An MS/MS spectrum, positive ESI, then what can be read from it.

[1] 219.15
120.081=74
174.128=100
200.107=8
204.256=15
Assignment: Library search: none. No formula scored well. Small ions: 174.128 C12H16N+, 120.081 C8H10N+. Often a marker: 120.081 (phenylalanine immonium); isomers are possible. Retention 553 s.

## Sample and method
Species named by the depositors: Bacteria
Instrument: LTQ Orbitrap
Sample metadata: material: fermentation extract (cells and resin, ethyl acetate); strain: isolate KP122; medium: ISP-2 broth with sea salt; method: LTQ Orbitrap positive mode
Project: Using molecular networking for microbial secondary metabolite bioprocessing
Keywords: Actinomycetes, Bacillus
MassIVE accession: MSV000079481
